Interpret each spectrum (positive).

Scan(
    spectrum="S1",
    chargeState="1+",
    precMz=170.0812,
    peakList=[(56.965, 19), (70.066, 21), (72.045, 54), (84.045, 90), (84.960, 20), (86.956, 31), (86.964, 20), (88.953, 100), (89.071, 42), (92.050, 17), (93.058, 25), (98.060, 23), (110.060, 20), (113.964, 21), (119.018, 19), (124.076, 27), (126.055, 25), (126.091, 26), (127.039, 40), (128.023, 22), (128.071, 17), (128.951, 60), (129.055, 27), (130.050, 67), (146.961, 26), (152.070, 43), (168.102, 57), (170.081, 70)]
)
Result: Composition C8H12NO3+; not identified further. It comes off at 357 s.
Fragment ions: 70.066 = C4H8N+; 72.045 = C3H6NO+ (C5H6O2 lost); 84.045 = C4H6NO+ (C4H6O2 lost); 92.050 = C6H6N+ (C2H6O3 lost); 93.058 = C6H7N+•; 98.060 = C5H8NO+ (C3H4O2 lost); 110.060 = C6H8NO+ (C2H4O2 lost); 124.076 = C7H10NO+ (CH2O2 lost); 126.055 = C6H8NO2+ (C2H4O lost); 126.091 = C7H12NO+ (CO2 lost); 127.039 = C6H7O3+ (C2H5N lost); 128.071 = C6H10NO2+ (C2H2O lost); 129.055 = C6H9O3+ (C2H3N lost); 130.050 = C5H8NO3+ (C3H4 lost); 152.070 = C8H10NO2+ (H2O lost); 170.081 = precursor

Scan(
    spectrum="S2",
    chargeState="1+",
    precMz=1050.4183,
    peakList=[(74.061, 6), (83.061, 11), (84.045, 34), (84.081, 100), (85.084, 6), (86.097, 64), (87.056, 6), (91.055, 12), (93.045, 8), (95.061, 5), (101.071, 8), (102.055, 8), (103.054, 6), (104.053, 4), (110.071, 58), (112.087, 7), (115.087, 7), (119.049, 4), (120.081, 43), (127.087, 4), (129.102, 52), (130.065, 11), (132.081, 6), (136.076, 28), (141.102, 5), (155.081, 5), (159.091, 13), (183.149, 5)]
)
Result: By mass alone: 159.091 C10H11N2+, 132.081 C9H10N+, 130.065 C9H8N+, 120.081 C8H10N+, 115.087 C5H11N2O+, 112.087 C5H10N3+, 110.071 C5H8N3+, 103.054 C8H7+, 102.055 C4H8NO2+, 101.071 C4H9N2O+, 93.045 C5H5N2+, 91.055 C7H7+, 87.056 C3H7N2O+, 86.097 C5H12N+, 84.081 C5H10N+, 84.045 C4H6NO+, 83.061 C4H7N2+, 74.061 C3H8NO+. No confident formula. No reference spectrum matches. It comes off at 358 s.

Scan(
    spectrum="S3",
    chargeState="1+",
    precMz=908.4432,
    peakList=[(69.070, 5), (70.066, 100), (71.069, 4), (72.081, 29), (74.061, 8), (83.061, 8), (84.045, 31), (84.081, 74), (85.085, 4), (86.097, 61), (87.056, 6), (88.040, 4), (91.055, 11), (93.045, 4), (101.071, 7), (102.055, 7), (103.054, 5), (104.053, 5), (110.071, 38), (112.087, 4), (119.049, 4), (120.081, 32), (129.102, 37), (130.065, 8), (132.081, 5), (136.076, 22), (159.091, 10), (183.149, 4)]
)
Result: By mass alone: 159.091 C10H11N2+, 130.065 C9H8N+, 120.081 C8H10N+, 110.071 C5H8N3+, 102.055 C4H8NO2+, 101.071 C4H9N2O+, 91.055 C7H7+, 87.056 C3H7N2O+, 86.097 C5H12N+, 84.081 C5H10N+, 84.045 C4H6NO+, 83.061 C4H7N2+, 74.061 C3H8NO+, 72.081 C4H10N+, 70.066 C4H8N+. No confident formula. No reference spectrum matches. It comes off at 358 s.

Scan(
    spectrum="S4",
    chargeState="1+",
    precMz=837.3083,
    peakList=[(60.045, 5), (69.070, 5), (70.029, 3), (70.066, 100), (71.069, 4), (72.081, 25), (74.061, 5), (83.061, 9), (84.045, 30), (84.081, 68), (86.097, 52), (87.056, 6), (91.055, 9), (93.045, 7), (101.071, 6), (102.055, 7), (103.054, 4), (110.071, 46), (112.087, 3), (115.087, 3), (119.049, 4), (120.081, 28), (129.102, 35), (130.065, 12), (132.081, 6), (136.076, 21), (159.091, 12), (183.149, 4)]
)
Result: By mass alone: 159.091 C10H11N2+, 132.081 C9H10N+, 130.065 C9H8N+, 120.081 C8H10N+, 110.071 C5H8N3+, 102.055 C4H8NO2+, 101.071 C4H9N2O+, 93.045 C5H5N2+, 91.055 C7H7+, 87.056 C3H7N2O+, 86.097 C5H12N+, 84.081 C5H10N+, 84.045 C4H6NO+, 83.061 C4H7N2+, 74.061 C3H8NO+, 72.081 C4H10N+, 70.066 C4H8N+, 60.045 C2H6NO+. No confident formula. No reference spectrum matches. It comes off at 359 s.

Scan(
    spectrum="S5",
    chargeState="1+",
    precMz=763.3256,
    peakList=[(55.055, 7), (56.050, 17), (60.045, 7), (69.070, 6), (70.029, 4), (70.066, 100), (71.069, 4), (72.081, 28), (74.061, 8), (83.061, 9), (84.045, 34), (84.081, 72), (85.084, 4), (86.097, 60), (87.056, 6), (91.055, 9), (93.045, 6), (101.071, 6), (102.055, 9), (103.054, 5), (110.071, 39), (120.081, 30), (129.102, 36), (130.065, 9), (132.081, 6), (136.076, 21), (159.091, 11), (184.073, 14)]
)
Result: By mass alone: 159.091 C10H11N2+, 132.081 C9H10N+, 130.065 C9H8N+, 120.081 C8H10N+, 110.071 C5H8N3+, 102.055 C4H8NO2+, 101.071 C4H9N2O+, 93.045 C5H5N2+, 91.055 C7H7+, 87.056 C3H7N2O+, 86.097 C5H12N+, 84.081 C5H10N+, 84.045 C4H6NO+, 83.061 C4H7N2+, 74.061 C3H8NO+, 72.081 C4H10N+, 70.066 C4H8N+, 69.070 C5H9+, 60.045 C2H6NO+, 56.050 C3H6N+, 55.055 C4H7+. No confident formula. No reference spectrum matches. It comes off at 359 s.

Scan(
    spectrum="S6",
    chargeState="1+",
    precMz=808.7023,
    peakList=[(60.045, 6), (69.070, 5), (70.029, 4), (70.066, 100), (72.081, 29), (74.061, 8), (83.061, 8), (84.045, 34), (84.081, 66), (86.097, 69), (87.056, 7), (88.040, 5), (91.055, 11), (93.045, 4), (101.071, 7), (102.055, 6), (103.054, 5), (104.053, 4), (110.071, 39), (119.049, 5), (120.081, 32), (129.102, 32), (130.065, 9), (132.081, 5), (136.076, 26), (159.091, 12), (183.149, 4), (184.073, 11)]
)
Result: By mass alone: 159.091 C10H11N2+, 132.081 C9H10N+, 130.065 C9H8N+, 120.081 C8H10N+, 110.071 C5H8N3+, 103.054 C8H7+, 102.055 C4H8NO2+, 101.071 C4H9N2O+, 91.055 C7H7+, 87.056 C3H7N2O+, 86.097 C5H12N+, 84.081 C5H10N+, 84.045 C4H6NO+, 83.061 C4H7N2+, 74.061 C3H8NO+, 72.081 C4H10N+, 70.066 C4H8N+, 60.045 C2H6NO+. No confident formula. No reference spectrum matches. It comes off at 359 s.

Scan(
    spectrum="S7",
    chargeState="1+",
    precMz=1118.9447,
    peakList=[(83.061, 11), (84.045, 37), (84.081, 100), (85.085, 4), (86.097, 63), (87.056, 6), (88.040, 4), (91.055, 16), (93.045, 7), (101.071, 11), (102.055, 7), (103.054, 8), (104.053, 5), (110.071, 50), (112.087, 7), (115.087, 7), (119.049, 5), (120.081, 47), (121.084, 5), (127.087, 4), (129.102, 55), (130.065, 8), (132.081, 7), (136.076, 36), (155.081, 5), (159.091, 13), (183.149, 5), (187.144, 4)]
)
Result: By mass alone: 159.091 C10H11N2+, 132.081 C9H10N+, 130.065 C9H8N+, 120.081 C8H10N+, 115.087 C5H11N2O+, 112.087 C5H10N3+, 103.054 C8H7+, 102.055 C4H8NO2+, 101.071 C4H9N2O+, 93.045 C5H5N2+, 91.055 C7H7+, 87.056 C3H7N2O+, 86.097 C5H12N+, 84.081 C5H10N+, 84.045 C4H6NO+, 83.061 C4H7N2+. No confident formula. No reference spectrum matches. It comes off at 360 s.

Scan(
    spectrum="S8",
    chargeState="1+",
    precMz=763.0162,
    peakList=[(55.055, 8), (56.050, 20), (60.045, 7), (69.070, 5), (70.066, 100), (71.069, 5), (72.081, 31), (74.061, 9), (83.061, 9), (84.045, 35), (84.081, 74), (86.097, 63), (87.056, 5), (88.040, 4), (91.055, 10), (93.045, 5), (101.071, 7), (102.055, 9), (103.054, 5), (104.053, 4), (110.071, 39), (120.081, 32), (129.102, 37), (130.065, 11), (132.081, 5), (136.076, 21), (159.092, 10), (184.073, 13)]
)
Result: By mass alone: 159.092 C10H11N2+, 132.081 C9H10N+, 130.065 C9H8N+, 120.081 C8H10N+, 110.071 C5H8N3+, 102.055 C4H8NO2+, 101.071 C4H9N2O+, 91.055 C7H7+, 87.056 C3H7N2O+, 86.097 C5H12N+, 84.081 C5H10N+, 84.045 C4H6NO+, 83.061 C4H7N2+, 74.061 C3H8NO+, 72.081 C4H10N+, 70.066 C4H8N+, 60.045 C2H6NO+, 56.050 C3H6N+, 55.055 C4H7+. No confident formula. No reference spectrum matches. It comes off at 361 s.

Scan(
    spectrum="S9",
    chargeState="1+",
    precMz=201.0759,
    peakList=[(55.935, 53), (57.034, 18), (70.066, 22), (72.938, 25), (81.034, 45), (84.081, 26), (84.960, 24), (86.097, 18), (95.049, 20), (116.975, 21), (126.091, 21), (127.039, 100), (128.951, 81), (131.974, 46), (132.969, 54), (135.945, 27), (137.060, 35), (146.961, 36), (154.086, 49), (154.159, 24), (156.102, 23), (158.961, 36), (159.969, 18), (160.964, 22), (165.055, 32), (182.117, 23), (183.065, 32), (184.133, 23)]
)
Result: Neutral losses: H2O to 183.065, 2 H2O to 165.055, CH2O2 + H2O to 137.060. By mass alone: 95.049 C6H7O+, 81.034 C5H5O+, 70.066 C4H8N+, 57.034 C3H5O+. No confident formula. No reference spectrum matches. It comes off at 362 s.

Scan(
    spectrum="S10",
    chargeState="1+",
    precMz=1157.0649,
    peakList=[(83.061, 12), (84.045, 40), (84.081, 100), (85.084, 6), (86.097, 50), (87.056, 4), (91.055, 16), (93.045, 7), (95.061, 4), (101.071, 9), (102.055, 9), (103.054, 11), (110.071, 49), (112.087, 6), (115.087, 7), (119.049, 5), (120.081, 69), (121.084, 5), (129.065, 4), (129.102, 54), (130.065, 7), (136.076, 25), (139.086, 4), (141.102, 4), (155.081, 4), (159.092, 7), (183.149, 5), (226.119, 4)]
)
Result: By mass alone: 159.092 C10H11N2+, 130.065 C9H8N+, 120.081 C8H10N+, 115.087 C5H11N2O+, 110.071 C5H8N3+, 103.054 C8H7+, 102.055 C4H8NO2+, 101.071 C4H9N2O+, 93.045 C5H5N2+, 91.055 C7H7+, 86.097 C5H12N+, 84.081 C5H10N+, 84.045 C4H6NO+, 83.061 C4H7N2+. No confident formula. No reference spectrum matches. It comes off at 362 s.

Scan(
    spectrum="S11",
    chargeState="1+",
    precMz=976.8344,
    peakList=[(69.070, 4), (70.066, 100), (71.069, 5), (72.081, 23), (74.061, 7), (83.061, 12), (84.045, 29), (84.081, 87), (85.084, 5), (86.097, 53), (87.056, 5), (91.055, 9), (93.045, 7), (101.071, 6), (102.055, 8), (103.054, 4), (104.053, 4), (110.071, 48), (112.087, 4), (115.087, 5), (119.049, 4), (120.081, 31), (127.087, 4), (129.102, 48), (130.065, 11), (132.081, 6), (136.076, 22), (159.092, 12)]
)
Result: By mass alone: 159.092 C10H11N2+, 132.081 C9H10N+, 130.065 C9H8N+, 120.081 C8H10N+, 115.087 C5H11N2O+, 110.071 C5H8N3+, 102.055 C4H8NO2+, 101.071 C4H9N2O+, 93.045 C5H5N2+, 91.055 C7H7+, 87.056 C3H7N2O+, 86.097 C5H12N+, 84.081 C5H10N+, 84.045 C4H6NO+, 83.061 C4H7N2+, 74.061 C3H8NO+, 72.081 C4H10N+, 70.066 C4H8N+. No confident formula. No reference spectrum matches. It comes off at 362 s.

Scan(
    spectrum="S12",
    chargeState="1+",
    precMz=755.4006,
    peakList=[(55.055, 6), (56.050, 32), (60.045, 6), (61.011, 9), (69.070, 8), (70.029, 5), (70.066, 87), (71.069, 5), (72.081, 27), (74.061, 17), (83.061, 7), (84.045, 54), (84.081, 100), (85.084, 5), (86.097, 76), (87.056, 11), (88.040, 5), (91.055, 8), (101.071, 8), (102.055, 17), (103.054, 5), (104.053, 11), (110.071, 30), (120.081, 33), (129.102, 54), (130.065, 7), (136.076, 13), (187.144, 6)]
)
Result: By mass alone: 130.065 C9H8N+, 120.081 C8H10N+, 110.071 C5H8N3+, 102.055 C4H8NO2+, 101.071 C4H9N2O+, 91.055 C7H7+, 88.040 C3H6NO2+, 87.056 C3H7N2O+, 86.097 C5H12N+, 84.081 C5H10N+, 84.045 C4H6NO+, 83.061 C4H7N2+, 74.061 C3H8NO+, 72.081 C4H10N+, 70.066 C4H8N+, 69.070 C5H9+, 60.045 C2H6NO+, 56.050 C3H6N+, 55.055 C4H7+. Formula candidates: C44H59N4O3S2+ (score 0.22, explains 100%). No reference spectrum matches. It comes off at 365 s.

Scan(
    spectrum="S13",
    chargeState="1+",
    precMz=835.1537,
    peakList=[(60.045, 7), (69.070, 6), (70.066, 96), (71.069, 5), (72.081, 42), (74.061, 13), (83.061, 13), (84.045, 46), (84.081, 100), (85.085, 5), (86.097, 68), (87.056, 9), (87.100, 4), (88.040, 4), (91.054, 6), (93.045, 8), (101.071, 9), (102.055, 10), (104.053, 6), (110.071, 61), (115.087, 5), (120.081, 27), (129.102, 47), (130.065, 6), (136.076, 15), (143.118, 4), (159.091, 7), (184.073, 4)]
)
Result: By mass alone: 159.091 C10H11N2+, 130.065 C9H8N+, 120.081 C8H10N+, 110.071 C5H8N3+, 102.055 C4H8NO2+, 101.071 C4H9N2O+, 93.045 C5H5N2+, 91.054 C7H7+, 87.056 C3H7N2O+, 86.097 C5H12N+, 84.081 C5H10N+, 84.045 C4H6NO+, 83.061 C4H7N2+, 74.061 C3H8NO+, 72.081 C4H10N+, 70.066 C4H8N+, 69.070 C5H9+, 60.045 C2H6NO+. No confident formula. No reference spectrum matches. It comes off at 365 s.

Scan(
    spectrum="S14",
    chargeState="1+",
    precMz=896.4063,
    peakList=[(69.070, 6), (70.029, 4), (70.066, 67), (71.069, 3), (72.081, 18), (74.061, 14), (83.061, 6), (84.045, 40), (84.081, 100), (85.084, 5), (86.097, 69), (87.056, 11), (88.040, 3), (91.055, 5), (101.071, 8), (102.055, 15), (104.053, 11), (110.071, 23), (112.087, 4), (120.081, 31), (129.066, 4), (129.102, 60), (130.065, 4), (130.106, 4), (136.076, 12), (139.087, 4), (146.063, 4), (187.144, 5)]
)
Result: By mass alone: 120.081 C8H10N+, 110.071 C5H8N3+, 102.055 C4H8NO2+, 101.071 C4H9N2O+, 91.055 C7H7+, 87.056 C3H7N2O+, 86.097 C5H12N+, 84.081 C5H10N+, 84.045 C4H6NO+, 83.061 C4H7N2+, 74.061 C3H8NO+, 72.081 C4H10N+, 70.066 C4H8N+, 69.070 C5H9+. No confident formula. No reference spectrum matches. It comes off at 366 s.

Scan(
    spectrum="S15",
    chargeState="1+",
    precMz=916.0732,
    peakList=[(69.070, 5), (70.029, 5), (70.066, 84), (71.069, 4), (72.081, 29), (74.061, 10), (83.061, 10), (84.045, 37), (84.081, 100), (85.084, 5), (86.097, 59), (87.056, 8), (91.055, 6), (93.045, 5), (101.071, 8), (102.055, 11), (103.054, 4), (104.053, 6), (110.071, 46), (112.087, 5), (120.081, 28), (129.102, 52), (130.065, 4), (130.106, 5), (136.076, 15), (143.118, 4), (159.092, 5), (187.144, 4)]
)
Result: By mass alone: 120.081 C8H10N+, 110.071 C5H8N3+, 102.055 C4H8NO2+, 101.071 C4H9N2O+, 93.045 C5H5N2+, 91.055 C7H7+, 87.056 C3H7N2O+, 86.097 C5H12N+, 84.081 C5H10N+, 84.045 C4H6NO+, 83.061 C4H7N2+, 74.061 C3H8NO+, 72.081 C4H10N+, 70.066 C4H8N+, 69.070 C5H9+. No confident formula. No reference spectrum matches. It comes off at 367 s.

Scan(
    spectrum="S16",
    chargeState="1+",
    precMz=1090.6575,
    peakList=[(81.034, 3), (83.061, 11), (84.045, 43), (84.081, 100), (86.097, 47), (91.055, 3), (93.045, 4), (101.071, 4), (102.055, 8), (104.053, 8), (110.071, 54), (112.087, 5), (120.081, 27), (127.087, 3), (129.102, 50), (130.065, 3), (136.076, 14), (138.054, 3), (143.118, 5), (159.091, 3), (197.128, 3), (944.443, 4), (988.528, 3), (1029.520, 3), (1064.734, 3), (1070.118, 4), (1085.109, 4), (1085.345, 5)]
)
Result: By mass alone: 120.081 C8H10N+, 110.071 C5H8N3+, 102.055 C4H8NO2+, 86.097 C5H12N+, 84.081 C5H10N+, 84.045 C4H6NO+, 83.061 C4H7N2+. No confident formula. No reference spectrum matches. It comes off at 370 s.

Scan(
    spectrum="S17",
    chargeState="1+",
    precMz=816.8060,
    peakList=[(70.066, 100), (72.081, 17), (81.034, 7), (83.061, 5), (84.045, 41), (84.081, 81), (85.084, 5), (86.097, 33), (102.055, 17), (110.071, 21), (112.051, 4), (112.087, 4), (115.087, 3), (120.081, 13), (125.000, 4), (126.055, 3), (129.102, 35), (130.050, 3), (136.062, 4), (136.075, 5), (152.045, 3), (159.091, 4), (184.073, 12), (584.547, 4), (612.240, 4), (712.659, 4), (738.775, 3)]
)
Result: By mass alone: 120.081 C8H10N+, 110.071 C5H8N3+, 102.055 C4H8NO2+, 86.097 C5H12N+, 84.081 C5H10N+, 84.045 C4H6NO+, 81.034 C5H5O+, 72.081 C4H10N+, 70.066 C4H8N+. No confident formula. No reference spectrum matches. It comes off at 374 s.

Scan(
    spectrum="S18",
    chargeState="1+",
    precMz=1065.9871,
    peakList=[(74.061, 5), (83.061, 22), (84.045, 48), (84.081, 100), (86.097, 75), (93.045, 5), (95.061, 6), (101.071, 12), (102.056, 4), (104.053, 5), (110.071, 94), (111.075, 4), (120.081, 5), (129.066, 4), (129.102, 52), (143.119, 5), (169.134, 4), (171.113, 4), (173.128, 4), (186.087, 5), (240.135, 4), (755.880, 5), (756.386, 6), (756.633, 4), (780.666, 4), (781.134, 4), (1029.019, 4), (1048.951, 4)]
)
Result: By mass alone: 143.119 C7H15N2O+, 110.071 C5H8N3+, 101.071 C4H9N2O+, 95.061 C5H7N2+, 86.097 C5H12N+, 84.081 C5H10N+, 84.045 C4H6NO+, 83.061 C4H7N2+, 74.061 C3H8NO+. No confident formula. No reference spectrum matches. It comes off at 374 s.

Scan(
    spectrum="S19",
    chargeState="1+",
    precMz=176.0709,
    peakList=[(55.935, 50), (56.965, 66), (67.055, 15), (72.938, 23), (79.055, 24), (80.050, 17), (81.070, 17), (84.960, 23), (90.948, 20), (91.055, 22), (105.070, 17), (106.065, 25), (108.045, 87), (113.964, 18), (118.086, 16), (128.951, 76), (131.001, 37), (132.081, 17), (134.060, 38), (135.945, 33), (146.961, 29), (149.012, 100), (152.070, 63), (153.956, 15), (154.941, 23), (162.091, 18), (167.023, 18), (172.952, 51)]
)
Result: Neutral losses: C2H2O to 134.060, CO2 to 132.081. By mass alone: 132.081 C9H10N+, 106.065 C7H8N+, 105.070 C8H9+, 91.055 C7H7+, 81.070 C6H9+, 80.050 C5H6N+, 79.055 C6H7+, 67.055 C5H7+. No confident formula. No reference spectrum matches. It comes off at 405 s.

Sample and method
Organism or sample type: Mus musculus
MS platform: Q Exactive Plus
Study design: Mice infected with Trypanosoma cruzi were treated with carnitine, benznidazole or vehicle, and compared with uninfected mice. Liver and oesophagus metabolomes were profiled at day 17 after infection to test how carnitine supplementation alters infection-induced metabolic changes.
Sample: time: 17 days after infection; health: healthy; treatment: uninfected, no treatment; material: liver; strain: C3H/HeJ; method: C8 column, positive mode, Q Exactive Plus
Project: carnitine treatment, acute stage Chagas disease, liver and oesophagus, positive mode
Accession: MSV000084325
